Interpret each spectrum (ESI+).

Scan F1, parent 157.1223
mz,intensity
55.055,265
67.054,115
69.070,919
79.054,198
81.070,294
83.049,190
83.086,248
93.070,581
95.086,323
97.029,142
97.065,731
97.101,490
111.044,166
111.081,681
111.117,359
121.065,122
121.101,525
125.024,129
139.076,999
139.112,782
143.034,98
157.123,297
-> C9H17O2+; most likely C9H16O2 as [M+H]+. No structure assigned. Observed at 447 s.
Peaks:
- 55.055 = C4H7+
- 67.054 = C5H7+ (C4H10O2 lost)
- 69.070 = C5H9+ (C4H8O2 lost)
- 79.054 = C6H7+ (C3H10O2 lost)
- 81.070 = C6H9+ (C3H8O2 lost)
- 83.049 = C5H7O+ (C4H10O lost)
- 83.086 = C6H11+ (C3H6O2 lost)
- 93.070 = C7H9+ (C2H8O2 lost)
- 95.086 = C7H11+ (C2H6O2 lost)
- 97.065 = C6H9O+ (C3H8O lost)
- 97.101 = C7H13+ (C2H4O2 lost)
- 111.081 = C7H11O+ (C2H6O lost)
- 111.117 = C8H15+ (CH2O2 lost)
- 121.101 = C9H13+ (2 H2O lost)
- 139.112 = C9H15O+ (H2O lost)
- 157.123 = C9H17O2+ precursor

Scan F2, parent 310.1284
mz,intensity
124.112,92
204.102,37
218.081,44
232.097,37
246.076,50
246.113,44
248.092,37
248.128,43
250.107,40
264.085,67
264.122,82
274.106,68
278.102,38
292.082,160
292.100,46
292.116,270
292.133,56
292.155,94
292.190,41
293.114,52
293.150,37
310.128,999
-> C15H20NO6+; most likely C15H19NO6 as [M+H]+. No structure assigned. Observed at 448 s.

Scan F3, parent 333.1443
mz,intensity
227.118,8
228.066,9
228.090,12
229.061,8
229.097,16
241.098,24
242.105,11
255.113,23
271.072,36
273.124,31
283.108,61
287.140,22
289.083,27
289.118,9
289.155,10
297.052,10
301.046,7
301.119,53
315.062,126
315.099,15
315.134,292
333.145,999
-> C17H21N2O5+; most likely C17H20N2O5 as [M+H]+. No structure assigned. Observed at 450 s.
Peaks:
- 229.097 = C13H13N2O2+
- 241.098 = C14H13N2O2+ (C3H8O3 lost)
- 255.113 = C15H15N2O2+ (C2H6O3 lost)
- 271.072 = C14H11N2O4+ (C3H10O lost)
- 273.124 = C15H17N2O3+ (C2H4O2 lost)
- 283.108 = C16H15N2O3+ (CH6O2 lost)
- 289.083 = C14H13N2O5+ (C3H8 lost)
- 301.119 = C16H17N2O4+ (CH4O lost)
- 315.134 = C17H19N2O4+ (H2O lost)
- 333.145 = C17H21N2O5+ precursor

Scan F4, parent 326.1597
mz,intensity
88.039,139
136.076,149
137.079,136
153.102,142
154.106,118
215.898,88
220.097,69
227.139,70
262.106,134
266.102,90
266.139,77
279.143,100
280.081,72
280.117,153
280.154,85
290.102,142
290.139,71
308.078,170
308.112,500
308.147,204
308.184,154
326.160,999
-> Tentative composition C16H24NO6+. Observed at 459 s.

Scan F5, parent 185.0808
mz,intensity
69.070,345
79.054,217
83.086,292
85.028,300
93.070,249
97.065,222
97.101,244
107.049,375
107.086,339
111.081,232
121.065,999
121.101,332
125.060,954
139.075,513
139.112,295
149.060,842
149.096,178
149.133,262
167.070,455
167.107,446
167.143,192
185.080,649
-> Losses from the precursor: 2 H2O to 149.060, CH2O2 to 139.075, C2H4O2 to 125.060, CH2O2 + H2O to 121.065. By mass alone: 167.070 C9H11O3+, 139.075 C8H11O2+, 125.060 C7H9O2+, 121.065 C8H9O+, 111.081 C7H11O+, 107.086 C8H11+, 107.049 C7H7O+, 97.101 C7H13+, 97.065 C6H9O+, 93.070 C7H9+, 85.028 C4H5O2+, 83.086 C6H11+, 79.054 C6H7+, 69.070 C5H9+. Observed at 446 s.

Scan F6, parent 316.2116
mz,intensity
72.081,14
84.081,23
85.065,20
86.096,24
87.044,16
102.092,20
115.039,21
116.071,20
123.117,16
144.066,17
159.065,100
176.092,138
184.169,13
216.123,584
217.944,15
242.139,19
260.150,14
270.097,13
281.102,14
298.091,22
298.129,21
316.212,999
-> Tentatively COC(=O)CCC(=O)OCCN1C(C)(C)CC(O)CC1(C)C (C16H29NO5, [M+H]+). Observed at 452 s.
Structure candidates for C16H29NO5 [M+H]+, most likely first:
- COC(=O)CCC(=O)OCCN1C(C)(C)CC(O)CC1(C)C, p=0.63
- C=C(CC(=O)OC)OOCCN1C(C)(C)CC(O)CC1(C)C, p=0.06
- COC(=O)CCC(=O)OCCN1C(C)(C)CCC(O)C1(C)C, p=0.03
- something else, p=0.28
Peaks:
- 86.096 = C5H12N+
- 159.065 = C7H11O4+
- 176.092 = C7H14NO4+
- 216.123 = C10H18NO4+
- 316.212 = C16H30NO5+ precursor

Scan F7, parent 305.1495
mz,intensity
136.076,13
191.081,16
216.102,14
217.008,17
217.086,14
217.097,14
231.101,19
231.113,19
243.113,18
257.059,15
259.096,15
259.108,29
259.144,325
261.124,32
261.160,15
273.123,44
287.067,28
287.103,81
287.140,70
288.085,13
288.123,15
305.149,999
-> Composition C16H21N2O4+; not identified further. This scan alone may not settle the call. Observed at 459 s.
Peaks:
- 136.076 = C8H10NO+
- 191.081 = C10H11N2O2+
- 216.102 = C13H14NO2+ (C3H7NO2 lost)
- 217.086 = C13H13O3+ (C3H8N2O lost)
- 217.097 = C12H13N2O2+ (C4H8O2 lost)
- 231.101 = C14H15O3+ (C2H6N2O lost)
- 231.113 = C13H15N2O2+ (C3H6O2 lost)
- 243.113 = C14H15N2O2+ (C2H6O2 lost)
- 259.108 = C14H15N2O3+ (C2H6O lost)
- 259.144 = C15H19N2O2+ (CH2O2 lost)
- 261.124 = C14H17N2O3+ (C2H4O lost)
- 261.160 = C15H21N2O2+ (CO2 lost)
- 273.123 = C15H17N2O3+ (CH4O lost)
- 287.140 = C16H19N2O3+ (H2O lost)
- 288.123 = C16H18NO4+ (NH3 lost)
- 305.149 = C16H21N2O4+ precursor

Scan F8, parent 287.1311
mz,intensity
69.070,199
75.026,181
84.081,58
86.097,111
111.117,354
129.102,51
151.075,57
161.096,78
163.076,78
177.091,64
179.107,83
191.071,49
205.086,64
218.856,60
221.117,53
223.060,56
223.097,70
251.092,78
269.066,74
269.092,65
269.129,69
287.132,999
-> By mass alone: 129.102 C6H13N2O+, 111.117 C8H15+, 86.097 C5H12N+, 84.081 C5H10N+, 69.070 C5H9+. Observed at 447 s.

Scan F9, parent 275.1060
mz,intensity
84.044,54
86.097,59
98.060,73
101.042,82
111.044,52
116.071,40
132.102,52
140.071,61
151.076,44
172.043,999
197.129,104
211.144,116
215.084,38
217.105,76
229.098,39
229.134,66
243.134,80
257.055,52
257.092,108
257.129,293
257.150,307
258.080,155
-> Losses from the precursor: NH3 to 258.080. By mass alone: 140.071 C7H10NO2+, 132.102 C6H14NO2+, 111.044 C6H7O2+, 98.060 C5H8NO+, 86.097 C5H12N+, 84.044 C4H6NO+. Observed at 445 s.

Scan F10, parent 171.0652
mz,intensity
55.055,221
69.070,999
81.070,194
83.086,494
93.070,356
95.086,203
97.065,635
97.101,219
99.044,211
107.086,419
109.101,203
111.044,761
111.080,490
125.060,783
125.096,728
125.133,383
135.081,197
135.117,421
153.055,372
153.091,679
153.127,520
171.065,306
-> C8H11O4+; most likely C8H10O4 as [M+H]+. No structure assigned. Observed at 445 s.
Peaks:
- 55.055 = C4H7+
- 69.070 = C5H9+
- 81.070 = C6H9+ (C2H2O4 lost)
- 83.086 = C6H11+ (C2O4 lost)
- 93.070 = C7H9+ (CH2O4 lost)
- 97.065 = C6H9O+ (C2H2O3 lost)
- 99.044 = C5H7O2+ (C3H4O2 lost)
- 111.044 = C6H7O2+ (C2H4O2 lost)
- 125.060 = C7H9O2+ (CH2O2 lost)
- 153.055 = C8H9O3+ (H2O lost)
- 171.065 = C8H11O4+ precursor

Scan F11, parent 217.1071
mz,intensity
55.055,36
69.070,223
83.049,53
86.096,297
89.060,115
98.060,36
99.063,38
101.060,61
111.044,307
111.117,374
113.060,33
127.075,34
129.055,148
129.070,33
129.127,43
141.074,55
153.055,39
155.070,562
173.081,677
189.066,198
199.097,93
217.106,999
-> Losses from the precursor: H2O to 199.097. By mass alone: 173.081 C8H13O4+, 155.070 C8H11O3+, 129.127 C8H17O+, 129.055 C6H9O3+, 127.075 C7H11O2+, 111.117 C8H15+, 111.044 C6H7O2+, 101.060 C5H9O2+, 98.060 C5H8NO+, 89.060 C4H9O2+, 86.096 C5H12N+, 83.049 C5H7O+, 69.070 C5H9+, 55.055 C4H7+. Observed at 445 s.

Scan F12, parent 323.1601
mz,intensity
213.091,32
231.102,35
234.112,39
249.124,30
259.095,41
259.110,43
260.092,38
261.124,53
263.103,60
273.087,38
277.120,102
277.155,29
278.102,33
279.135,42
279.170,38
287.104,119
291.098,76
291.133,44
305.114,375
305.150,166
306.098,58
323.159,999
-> Tentative composition C16H23N2O5+. This ion alone may not settle the call. Observed at 461 s.

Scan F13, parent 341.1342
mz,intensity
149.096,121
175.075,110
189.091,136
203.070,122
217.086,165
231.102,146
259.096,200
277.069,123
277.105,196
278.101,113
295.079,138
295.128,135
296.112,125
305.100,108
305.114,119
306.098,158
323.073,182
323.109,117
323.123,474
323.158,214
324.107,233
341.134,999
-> Tentative composition C15H21N2O7+. This ion alone may not settle the call. Observed at 450 s.

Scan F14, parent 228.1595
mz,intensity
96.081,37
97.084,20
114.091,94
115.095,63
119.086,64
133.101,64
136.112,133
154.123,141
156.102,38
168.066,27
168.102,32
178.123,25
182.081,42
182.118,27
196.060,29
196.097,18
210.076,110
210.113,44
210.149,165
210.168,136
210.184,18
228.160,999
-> C12H22NO3+; most likely C12H21NO3 as [M+H]+. No structure assigned. Observed at 458 s.
Peaks:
- 96.081 = C6H10N+
- 114.091 = C6H12NO+
- 119.086 = C9H11+
- 133.101 = C10H13+ (C2H9NO3 lost)
- 136.112 = C9H14N+ (C3H8O3 lost)
- 154.123 = C9H16NO+ (C3H6O2 lost)
- 156.102 = C8H14NO2+ (C4H8O lost)
- 168.102 = C9H14NO2+ (C3H8O lost)
- 178.123 = C11H16NO+ (CH6O2 lost)
- 182.118 = C10H16NO2+ (C2H6O lost)
- 210.149 = C12H20NO2+ (H2O lost)
- 228.160 = C12H22NO3+ precursor

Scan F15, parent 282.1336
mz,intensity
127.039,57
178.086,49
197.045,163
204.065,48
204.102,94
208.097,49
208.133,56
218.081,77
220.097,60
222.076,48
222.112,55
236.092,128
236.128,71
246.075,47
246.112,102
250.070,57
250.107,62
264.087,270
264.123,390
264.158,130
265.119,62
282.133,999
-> C14H20NO5+; most likely C14H19NO5 as [M+H]+. No structure assigned. Observed at 455 s.
Peaks:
- 127.039 = C6H7O3+
- 178.086 = C10H12NO2+
- 197.045 = C9H9O5+ (C5H11N lost)
- 204.065 = C11H10NO3+ (C3H10O2 lost)
- 204.102 = C12H14NO2+ (C2H6O3 lost)
- 208.097 = C11H14NO3+ (C3H6O2 lost)
- 208.133 = C12H18NO2+ (C2H2O3 lost)
- 218.081 = C12H12NO3+ (C2H8O2 lost)
- 220.097 = C12H14NO3+ (C2H6O2 lost)
- 222.076 = C11H12NO4+ (C3H8O lost)
- 222.112 = C12H16NO3+ (C2H4O2 lost)
- 236.092 = C12H14NO4+ (C2H6O lost)
- 236.128 = C13H18NO3+ (CH2O2 lost)
- 246.112 = C14H16NO3+ (2 H2O lost)
- 250.107 = C13H16NO4+ (CH4O lost)
- 264.123 = C14H18NO4+ (H2O lost)
- 282.133 = C14H20NO5+ precursor

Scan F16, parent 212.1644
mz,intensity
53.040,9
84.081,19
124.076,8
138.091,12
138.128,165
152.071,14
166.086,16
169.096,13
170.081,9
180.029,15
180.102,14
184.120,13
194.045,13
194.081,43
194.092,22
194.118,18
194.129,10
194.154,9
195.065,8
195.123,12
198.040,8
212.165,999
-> C12H22NO2+; most likely C12H21NO2 as [M+H]+. No structure assigned. Observed at 462 s.
Peaks:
- 53.040 = C4H5+
- 84.081 = C5H10N+
- 124.076 = C7H10NO+ (C5H12O lost)
- 138.091 = C8H12NO+ (C4H10O lost)
- 138.128 = C9H16N+ (C3H6O2 lost)
- 194.154 = C12H20NO+ (H2O lost)
- 212.165 = C12H22NO2+ precursor

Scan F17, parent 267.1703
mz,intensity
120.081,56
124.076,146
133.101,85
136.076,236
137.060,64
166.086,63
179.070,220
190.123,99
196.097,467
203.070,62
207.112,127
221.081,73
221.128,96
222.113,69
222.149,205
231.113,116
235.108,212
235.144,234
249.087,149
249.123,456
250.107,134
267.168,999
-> Losses from the precursor: CH4O to 235.144, CH3NO to 222.149, C2H7N to 222.113, C2H6O to 221.128. By mass alone: 137.060 C8H9O2+, 136.076 C8H10NO+, 133.101 C10H13+, 124.076 C7H10NO+, 120.081 C8H10N+. Observed at 451 s.

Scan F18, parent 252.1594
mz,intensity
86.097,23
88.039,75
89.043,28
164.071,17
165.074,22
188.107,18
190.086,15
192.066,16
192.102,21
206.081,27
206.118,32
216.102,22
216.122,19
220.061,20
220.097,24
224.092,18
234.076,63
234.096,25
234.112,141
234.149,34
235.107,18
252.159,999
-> Tentative composition C14H22NO3+. Observed at 451 s.

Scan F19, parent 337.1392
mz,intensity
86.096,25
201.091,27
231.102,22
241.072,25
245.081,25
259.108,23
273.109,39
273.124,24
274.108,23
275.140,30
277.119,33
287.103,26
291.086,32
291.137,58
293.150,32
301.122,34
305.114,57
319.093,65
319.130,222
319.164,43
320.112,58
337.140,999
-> Tentative composition C16H21N2O6+. Observed at 455 s.
Peaks:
- 86.096 = C5H12N+
- 201.091 = C13H13O2+
- 231.102 = C14H15O3+
- 245.081 = C14H13O4+ (C2H8N2O2 lost)
- 259.108 = C14H15N2O3+ (C2H6O3 lost)
- 273.109 = C11H17N2O6+ (C5H4 lost)
- 273.124 = C15H17N2O3+ (CH2O2 + H2O lost)
- 274.108 = C15H16NO4+ (CH5NO2 lost)
- 275.140 = C15H19N2O3+ (CH2O3 lost)
- 277.119 = C14H17N2O4+ (C2H4O2 lost)
- 287.103 = C15H15N2O4+ (CH6O2 lost)
- 291.086 = C15H15O6+ (CH6N2 lost)
- 293.150 = C15H21N2O4+ (CO2 lost)
- 305.114 = C15H17N2O5+ (CH4O lost)
- 320.112 = C16H18NO6+ (NH3 lost)
- 337.140 = C16H21N2O6+ precursor

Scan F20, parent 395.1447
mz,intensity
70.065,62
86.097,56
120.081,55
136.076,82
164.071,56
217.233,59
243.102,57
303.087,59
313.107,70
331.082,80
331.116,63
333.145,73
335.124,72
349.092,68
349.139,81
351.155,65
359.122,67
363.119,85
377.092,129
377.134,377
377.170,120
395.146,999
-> Tentative composition C18H23N2O8+. Observed at 449 s.
Peaks:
- 70.065 = C4H8N+
- 86.097 = C5H12N+
- 120.081 = C8H10N+
- 136.076 = C8H10NO+
- 164.071 = C9H10NO2+
- 243.102 = C15H15O3+
- 303.087 = C16H15O6+ (C2H8N2O2 lost)
- 331.082 = C17H15O7+ (CH8N2O lost)
- 333.145 = C17H21N2O5+ (CH2O3 lost)
- 335.124 = C16H19N2O6+ (C2H4O2 lost)
- 349.092 = C17H17O8+ (CH6N2 lost)
- 349.139 = C17H21N2O6+ (CH2O2 lost)
- 351.155 = C17H23N2O6+ (CO2 lost)
- 363.119 = C17H19N2O7+ (CH4O lost)
- 377.134 = C18H21N2O7+ (H2O lost)
- 395.146 = C18H23N2O8+ precursor

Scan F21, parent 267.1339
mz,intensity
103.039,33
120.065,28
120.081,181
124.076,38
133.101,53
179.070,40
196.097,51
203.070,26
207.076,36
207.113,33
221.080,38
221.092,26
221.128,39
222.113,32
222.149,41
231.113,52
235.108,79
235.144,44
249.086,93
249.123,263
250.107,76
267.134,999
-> C13H19N2O4+; most likely C13H18N2O4 as [M+H]+. No structure assigned. Observed at 453 s.
Peaks:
- 103.039 = C4H7O3+
- 120.065 = C4H10NO3+
- 120.081 = C8H10N+
- 124.076 = C7H10NO+
- 133.101 = C10H13+
- 179.070 = C10H11O3+ (C3H8N2O lost)
- 196.097 = C10H14NO3+ (C3H5NO lost)
- 203.070 = C12H11O3+ (CH8N2O lost)
- 207.076 = C10H11N2O3+ (C3H8O lost)
- 207.113 = C11H15N2O2+ (C2H4O2 lost)
- 221.080 = C12H13O4+ (CH6N2 lost)
- 221.092 = C11H13N2O3+ (C2H6O lost)
- 221.128 = C12H17N2O2+ (CH2O2 lost)
- 222.113 = C12H16NO3+ (CH3NO lost)
- 231.113 = C13H15N2O2+ (2 H2O lost)
- 235.108 = C12H15N2O3+ (CH4O lost)
- 249.123 = C13H17N2O3+ (H2O lost)
- 250.107 = C13H16NO4+ (NH3 lost)
- 267.134 = C13H19N2O4+ precursor

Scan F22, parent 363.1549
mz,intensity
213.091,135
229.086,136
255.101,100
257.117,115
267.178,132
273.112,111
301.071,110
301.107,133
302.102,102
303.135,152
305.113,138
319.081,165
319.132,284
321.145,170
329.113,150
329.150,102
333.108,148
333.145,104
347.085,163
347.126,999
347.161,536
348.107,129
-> Tentative composition C18H23N2O6+. This scan alone may not settle the call. Observed at 446 s.

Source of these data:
Listed for the study as a whole: Synechococcus, environmental samples
Acquired on: Q Exactive HF
Preparation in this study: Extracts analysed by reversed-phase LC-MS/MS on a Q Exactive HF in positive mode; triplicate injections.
Run details: method: positive mode LC-MS/MS, Q Exactive HF
Project: DOM Interlab-LCMS 2021 - Lab24
Repository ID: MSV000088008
